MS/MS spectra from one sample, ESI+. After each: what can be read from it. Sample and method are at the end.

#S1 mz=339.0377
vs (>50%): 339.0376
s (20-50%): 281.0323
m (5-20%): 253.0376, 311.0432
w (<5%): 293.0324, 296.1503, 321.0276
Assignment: Likely metal adduct ion. Estimated probability 0.63. RT 2.2 min.

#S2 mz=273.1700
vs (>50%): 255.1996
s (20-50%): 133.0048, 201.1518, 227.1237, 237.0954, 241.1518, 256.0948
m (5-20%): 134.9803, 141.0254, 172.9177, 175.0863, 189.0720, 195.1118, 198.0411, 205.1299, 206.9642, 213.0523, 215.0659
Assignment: Unknown. RT 2.8 min.

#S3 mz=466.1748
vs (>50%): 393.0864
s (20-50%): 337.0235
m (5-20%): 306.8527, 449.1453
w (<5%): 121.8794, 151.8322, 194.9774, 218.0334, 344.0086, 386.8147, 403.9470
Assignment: Unknown. RT 3.1 min.

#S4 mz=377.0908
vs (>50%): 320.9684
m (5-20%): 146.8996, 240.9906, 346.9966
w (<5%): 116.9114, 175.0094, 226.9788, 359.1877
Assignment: Reads as calcium adduct ion (CaC17H21O7+). This scan alone may not settle the call. Estimated probability 0.77. RT 4.4 min.

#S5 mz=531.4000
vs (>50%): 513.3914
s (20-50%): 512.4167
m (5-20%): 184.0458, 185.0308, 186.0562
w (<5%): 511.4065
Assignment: Formula candidates: C28H55N2O7+ (55% of fragment height). Precursor loses H2O to 513.3914. RT 7.8 min.

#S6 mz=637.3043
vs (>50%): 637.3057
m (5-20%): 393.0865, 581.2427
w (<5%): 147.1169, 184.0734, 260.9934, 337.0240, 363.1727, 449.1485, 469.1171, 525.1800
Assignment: Formula candidates: C29H49O15+ (91% of fragment height). The first would be C29H48O15 as [M+H]+. If C29H49O15+: peaks explained: 581.2427 C25H41O15+, 525.1800 C21H33O15+, 469.1171 C17H25O15+, 449.1485 C15H29O15+, 393.0865 C11H21O15+, 337.0240 C7H13O15+, 147.1169 C11H15+. Precursor loses C4H8 to 581.2427. RT 9.7 min.

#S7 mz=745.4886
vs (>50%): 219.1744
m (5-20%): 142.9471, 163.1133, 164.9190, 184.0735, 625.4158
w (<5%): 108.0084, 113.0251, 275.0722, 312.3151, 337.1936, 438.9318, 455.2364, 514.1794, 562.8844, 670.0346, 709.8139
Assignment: Tentative composition C44H65N4O6+. Another ion of the same compound would help confirm this. Estimated probability 0.68. RT 11.0 min.
Peaks: 219.1744: C15H23O+

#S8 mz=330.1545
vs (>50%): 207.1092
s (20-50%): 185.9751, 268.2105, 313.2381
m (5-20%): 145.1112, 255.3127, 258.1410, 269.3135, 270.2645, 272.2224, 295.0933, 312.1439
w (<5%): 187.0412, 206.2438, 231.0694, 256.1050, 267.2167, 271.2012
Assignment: Formula candidates: C15H24NO7+ (22% of fragment height). Precursor loses H2O to 312.1439. RT 12.3 min.

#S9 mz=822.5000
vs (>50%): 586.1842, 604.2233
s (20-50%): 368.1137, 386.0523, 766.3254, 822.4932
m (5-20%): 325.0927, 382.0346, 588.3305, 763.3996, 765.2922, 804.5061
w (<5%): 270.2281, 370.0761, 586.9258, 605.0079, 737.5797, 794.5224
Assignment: Tentative composition C48H69N3NaO7+. This scan alone may not settle the call. Some main peaks are unassigned, so the spectrum may be mixed. RT 13.5 min.

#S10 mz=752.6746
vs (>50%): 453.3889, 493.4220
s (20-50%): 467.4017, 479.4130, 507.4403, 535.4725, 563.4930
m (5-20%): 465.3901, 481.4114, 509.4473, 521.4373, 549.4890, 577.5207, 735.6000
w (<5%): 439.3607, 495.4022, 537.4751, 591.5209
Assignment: Ion formula C46H90NO6+; adduct and structure open. This scan alone may not settle the call. RT 26.2 min.

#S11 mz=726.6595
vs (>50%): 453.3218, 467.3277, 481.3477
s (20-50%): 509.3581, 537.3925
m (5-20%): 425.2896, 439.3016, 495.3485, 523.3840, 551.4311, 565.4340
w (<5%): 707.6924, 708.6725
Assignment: Ion formula C44H88NO6+; adduct and structure open. This scan alone may not settle the call. Some main peaks are unassigned, so the spectrum may be mixed. RT 26.2 min.

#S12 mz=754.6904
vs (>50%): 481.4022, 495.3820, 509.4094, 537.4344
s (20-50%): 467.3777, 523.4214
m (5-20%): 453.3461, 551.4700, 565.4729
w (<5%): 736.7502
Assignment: Ion formula C46H92NO6+; adduct and structure open. This scan alone may not settle the call. Some main peaks are unassigned, so the spectrum may be mixed. RT 26.8 min.

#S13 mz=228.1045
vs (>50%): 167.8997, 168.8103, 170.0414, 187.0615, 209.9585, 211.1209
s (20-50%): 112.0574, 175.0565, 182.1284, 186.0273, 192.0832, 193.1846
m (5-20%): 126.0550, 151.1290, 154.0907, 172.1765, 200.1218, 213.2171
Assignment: Precursor loses 2 H2O to 192.0832. By mass alone: 126.0550 C6H8NO2+. RT 30.4 min.

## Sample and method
Organism: Homo sapiens
Mass spectrometer: LTQ Velos ETD
Run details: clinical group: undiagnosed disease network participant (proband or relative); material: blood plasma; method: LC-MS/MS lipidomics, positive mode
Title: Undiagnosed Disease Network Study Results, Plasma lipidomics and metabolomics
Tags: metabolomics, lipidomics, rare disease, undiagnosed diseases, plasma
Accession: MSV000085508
